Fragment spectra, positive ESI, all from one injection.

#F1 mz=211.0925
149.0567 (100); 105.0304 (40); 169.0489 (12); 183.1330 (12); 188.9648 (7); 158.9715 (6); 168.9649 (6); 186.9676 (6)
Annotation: Tentative composition C9H16NaO4+. A better scan would help confirm this. Retention time: 0.6 min.
Annotated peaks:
149.0567: C7H10NaO2+
105.0304: C5H6NaO+

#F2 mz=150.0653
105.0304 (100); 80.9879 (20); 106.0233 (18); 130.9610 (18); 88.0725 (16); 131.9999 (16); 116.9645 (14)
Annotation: Tentative composition C7H8N3O+. A better scan would help confirm this. Retention time: 0.8 min.

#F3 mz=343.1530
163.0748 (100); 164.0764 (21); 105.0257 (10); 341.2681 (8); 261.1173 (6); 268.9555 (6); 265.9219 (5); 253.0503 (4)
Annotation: [M+H]+ of C20H22O5, probably Di(propylene glycol) dibenzoate, CC(COCC(C)OC(=O)c1ccccc1)OC(=O)c1ccccc1. Retention time: 0.9 min.
Possible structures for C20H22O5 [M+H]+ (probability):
Di(propylene glycol) dibenzoate, CC(COCC(C)OC(=O)c1ccccc1)OC(=O)c1ccccc1: 76%
none of these: 24%
Annotated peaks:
163.0748: C10H11O2+ from *CC(C)OC(=O)c1ccccc1

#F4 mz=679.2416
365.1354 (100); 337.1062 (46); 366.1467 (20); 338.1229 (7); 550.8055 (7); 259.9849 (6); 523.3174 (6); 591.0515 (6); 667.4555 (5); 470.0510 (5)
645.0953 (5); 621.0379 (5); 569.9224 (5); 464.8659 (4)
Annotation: Tentative composition C35H35N8O5S+. A better scan would help confirm this. Retention time: 1.4 min.
Possible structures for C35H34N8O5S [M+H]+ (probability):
[C-]#[N+]C(=Cc1cc2c(s1)-c1ccc(N(C)CCOC(=O)NCc3ccc(COc4nc(N)nc5nc[nH]c45)cc3)cc1C2(C)C)C(=O)OC: 10%
COC(=O)C(C#N)=Cc1cc2c(s1)-c1ccc(N(C)CCOC(=O)NCc3ccc(COc4nc(N)nc5nc[nH]c45)cc3)cc1C2(C)C: 4%
none of these: 86%
Annotated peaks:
470.0510: C23H12N5O5S+

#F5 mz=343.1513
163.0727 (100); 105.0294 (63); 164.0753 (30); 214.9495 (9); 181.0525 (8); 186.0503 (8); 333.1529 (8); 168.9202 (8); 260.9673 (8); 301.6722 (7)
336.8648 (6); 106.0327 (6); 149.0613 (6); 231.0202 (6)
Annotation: The ion is C20H23O5+. A better scan would help confirm this. Much of the strong signal is not assigned to this ion. Retention time: 1.4 min.

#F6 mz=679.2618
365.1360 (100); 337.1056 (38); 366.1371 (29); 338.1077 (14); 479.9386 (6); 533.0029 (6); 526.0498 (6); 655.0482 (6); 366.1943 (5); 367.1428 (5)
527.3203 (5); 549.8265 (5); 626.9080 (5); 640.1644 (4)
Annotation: Candidate ion formulas, none certain: C33H43O15+ (56% of fragment height). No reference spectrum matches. Retention time: 1.6 min.

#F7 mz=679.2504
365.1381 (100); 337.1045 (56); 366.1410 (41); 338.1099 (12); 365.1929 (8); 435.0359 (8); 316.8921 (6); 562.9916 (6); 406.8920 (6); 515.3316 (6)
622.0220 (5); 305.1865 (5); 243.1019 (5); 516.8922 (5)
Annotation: Candidate ion formulas, none certain: C29H43O18+ (65% of fragment height). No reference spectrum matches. Retention time: 1.8 min.

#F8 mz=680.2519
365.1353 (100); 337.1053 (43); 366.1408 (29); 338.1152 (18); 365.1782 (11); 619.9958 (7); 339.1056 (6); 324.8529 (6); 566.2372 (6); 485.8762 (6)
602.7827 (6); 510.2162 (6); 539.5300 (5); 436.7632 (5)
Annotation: Candidate ion formulas, none certain: C32H42NO15+ (65% of fragment height). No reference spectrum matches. Retention time: 1.9 min.

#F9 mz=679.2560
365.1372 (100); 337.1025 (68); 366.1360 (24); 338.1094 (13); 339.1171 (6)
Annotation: Candidate ion formulas, none certain: C26H48O18P+ (71% of fragment height). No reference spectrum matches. Retention time: 2.3 min.

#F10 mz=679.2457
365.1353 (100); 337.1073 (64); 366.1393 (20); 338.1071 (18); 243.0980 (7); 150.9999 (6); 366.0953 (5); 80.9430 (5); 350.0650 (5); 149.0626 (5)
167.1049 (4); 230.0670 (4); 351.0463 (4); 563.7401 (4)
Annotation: No confident formula. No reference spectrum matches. Retention time: 2.3 min.

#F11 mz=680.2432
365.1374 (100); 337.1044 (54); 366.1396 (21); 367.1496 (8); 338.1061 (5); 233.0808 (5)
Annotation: Candidate ion formulas, none certain: C28H42NO18+ (61% of fragment height). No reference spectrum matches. Retention time: 2.6 min.

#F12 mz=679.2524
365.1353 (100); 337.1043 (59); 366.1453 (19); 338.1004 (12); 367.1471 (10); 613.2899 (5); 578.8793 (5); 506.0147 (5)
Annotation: Tentative composition C38H40NaO10+. This ion alone may not settle the call. Retention time: 2.8 min.

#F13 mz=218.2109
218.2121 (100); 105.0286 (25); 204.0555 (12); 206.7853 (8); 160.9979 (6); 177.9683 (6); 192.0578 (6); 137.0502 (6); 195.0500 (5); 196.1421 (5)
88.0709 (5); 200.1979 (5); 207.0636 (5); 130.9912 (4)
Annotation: Tentative composition C12H28NO2+. A better scan would help confirm this. Retention time: 2.9 min.

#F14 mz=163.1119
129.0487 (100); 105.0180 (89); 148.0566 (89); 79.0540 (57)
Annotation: Tentative composition C11H15O+. A better scan would help confirm this. Retention time: 3.0 min.

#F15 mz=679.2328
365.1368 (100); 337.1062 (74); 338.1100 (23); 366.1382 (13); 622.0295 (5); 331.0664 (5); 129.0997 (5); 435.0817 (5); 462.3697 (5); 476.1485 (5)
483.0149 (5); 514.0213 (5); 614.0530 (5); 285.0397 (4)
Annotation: Candidate ion formulas, none certain: C43H35O8+ (68% of fragment height). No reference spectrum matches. Retention time: 3.3 min.

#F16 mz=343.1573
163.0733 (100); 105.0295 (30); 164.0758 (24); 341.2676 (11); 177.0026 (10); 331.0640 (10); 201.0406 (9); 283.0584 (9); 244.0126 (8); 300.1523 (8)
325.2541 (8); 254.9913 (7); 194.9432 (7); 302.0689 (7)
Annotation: [M+H]+ of C20H22O5; best candidate, uncertain: Di(propylene glycol) dibenzoate, CC(COCC(C)OC(=O)c1ccccc1)OC(=O)c1ccccc1. A better scan would help confirm this. Retention time: 3.4 min.
Possible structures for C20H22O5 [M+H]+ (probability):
Di(propylene glycol) dibenzoate, CC(COCC(C)OC(=O)c1ccccc1)OC(=O)c1ccccc1: 52%
2-(2-benzoyloxypropoxy)propyl benzoate, CC(COC(=O)c1ccccc1)OCC(C)OC(=O)c1ccccc1: 9%
3-(3-benzoyloxypropoxy)propyl benzoate, O=C(OCCCOCCCOC(=O)c1ccccc1)c1ccccc1: 8%
2-(1-benzoyloxypropan-2-yloxy)propyl benzoate, CC(COC(=O)c1ccccc1)OC(C)COC(=O)c1ccccc1: 7%
none of these: 24%
Annotated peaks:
163.0733: C10H11O2+

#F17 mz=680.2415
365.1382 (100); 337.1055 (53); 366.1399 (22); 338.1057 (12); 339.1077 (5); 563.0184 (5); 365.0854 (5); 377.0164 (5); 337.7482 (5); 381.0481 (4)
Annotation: Candidate ion formulas, none certain: C28H42NO18+ (73% of fragment height). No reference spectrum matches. Retention time: 3.5 min.

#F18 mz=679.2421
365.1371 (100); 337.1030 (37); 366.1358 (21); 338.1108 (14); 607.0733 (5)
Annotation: Candidate ion formulas, none certain: C36H39O13+ (62% of fragment height). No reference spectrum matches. Retention time: 3.5 min.

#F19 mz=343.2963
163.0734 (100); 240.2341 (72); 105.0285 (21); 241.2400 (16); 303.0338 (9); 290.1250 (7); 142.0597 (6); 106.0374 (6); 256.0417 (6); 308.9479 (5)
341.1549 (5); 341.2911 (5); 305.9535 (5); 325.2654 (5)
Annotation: The ion is C19H39N2O3+. Likely class: Carboxylic acids and derivatives. A better scan would help confirm this. Retention time: 3.7 min.
Annotated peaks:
163.0734: C10H11O2+
105.0285: C2H5N2O3+

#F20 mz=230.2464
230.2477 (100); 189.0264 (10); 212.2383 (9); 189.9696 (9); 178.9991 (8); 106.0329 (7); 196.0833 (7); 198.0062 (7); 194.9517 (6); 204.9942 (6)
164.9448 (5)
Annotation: Tentative composition C14H32NO+. A better scan would help confirm this. Retention time: 3.8 min.

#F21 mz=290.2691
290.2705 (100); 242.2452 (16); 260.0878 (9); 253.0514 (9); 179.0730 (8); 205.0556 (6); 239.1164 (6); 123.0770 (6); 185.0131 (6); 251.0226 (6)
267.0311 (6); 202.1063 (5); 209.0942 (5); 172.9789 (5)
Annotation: Tentative composition C16H36NO3+. A better scan would help confirm this. Retention time: 3.8 min.

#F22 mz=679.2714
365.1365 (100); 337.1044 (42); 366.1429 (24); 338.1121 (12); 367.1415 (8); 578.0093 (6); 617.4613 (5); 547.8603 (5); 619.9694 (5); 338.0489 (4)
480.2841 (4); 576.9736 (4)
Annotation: Candidate ion formulas, none certain: C37H43O12+ (60% of fragment height). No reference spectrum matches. Retention time: 3.8 min.

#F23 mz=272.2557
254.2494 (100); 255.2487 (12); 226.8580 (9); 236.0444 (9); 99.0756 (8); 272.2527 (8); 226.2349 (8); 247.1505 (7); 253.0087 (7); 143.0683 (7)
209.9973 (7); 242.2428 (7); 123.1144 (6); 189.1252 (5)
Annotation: Tentative composition C16H34NO2+. A better scan would help confirm this. Retention time: 3.8 min.
Possible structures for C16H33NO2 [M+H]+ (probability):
3-dehydrohexadecasphinganine, CCCCCCCCCCCCCC(=O)C(N)CO: 11%
none of these: 89%
Annotated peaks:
254.2494: C16H32NO+

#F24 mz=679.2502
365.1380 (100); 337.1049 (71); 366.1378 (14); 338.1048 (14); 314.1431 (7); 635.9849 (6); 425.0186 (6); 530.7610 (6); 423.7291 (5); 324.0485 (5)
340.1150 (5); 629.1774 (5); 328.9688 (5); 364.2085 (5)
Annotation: [2M+Na]+ of C19H20O5; best candidate, uncertain: 2-(2-benzoyloxyethoxy)ethyl 4-methylbenzoate, Cc1ccc(C(=O)OCCOCCOC(=O)c2ccccc2)cc1. Likely class: Benzene and substituted derivatives. This ion alone may not settle the call. Retention time: 4.4 min.

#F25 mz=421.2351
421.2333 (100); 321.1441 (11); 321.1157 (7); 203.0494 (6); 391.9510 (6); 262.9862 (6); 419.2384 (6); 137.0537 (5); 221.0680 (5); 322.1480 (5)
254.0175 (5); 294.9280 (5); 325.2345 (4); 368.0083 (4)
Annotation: Tentative composition C18H39NaO7P+. A better scan would help confirm this. Retention time: 4.6 min.

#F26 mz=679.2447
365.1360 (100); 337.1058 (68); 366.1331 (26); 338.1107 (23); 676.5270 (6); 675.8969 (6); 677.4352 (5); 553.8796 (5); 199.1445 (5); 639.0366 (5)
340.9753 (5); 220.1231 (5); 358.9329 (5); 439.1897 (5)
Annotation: Candidate ion formulas, none certain: C29H43O18+ (65% of fragment height). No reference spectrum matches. Retention time: 4.8 min.

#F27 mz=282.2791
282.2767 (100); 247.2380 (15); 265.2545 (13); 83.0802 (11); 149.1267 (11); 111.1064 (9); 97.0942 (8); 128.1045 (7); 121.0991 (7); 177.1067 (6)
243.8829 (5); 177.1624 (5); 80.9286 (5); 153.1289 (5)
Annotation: Tentative composition C18H36NO+. Retention time: 5.2 min.

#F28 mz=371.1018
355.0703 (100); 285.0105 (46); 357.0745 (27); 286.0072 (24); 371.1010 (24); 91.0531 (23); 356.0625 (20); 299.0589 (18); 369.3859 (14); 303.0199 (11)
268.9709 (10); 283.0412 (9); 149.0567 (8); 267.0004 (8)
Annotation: Reads as siloxane background ion. Retention time: 5.4 min.

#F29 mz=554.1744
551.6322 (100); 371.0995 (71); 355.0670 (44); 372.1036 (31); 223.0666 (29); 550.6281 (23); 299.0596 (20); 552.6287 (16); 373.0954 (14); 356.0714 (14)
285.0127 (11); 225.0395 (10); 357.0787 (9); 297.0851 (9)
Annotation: Reads as siloxane background ion. Retention time: 5.4 min.

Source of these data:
Instrument: maXis
Study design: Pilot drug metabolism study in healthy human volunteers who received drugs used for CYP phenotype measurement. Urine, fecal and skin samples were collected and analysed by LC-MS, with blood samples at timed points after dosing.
Sample: run type: blank
Dataset: DrugMetabolism
Accession: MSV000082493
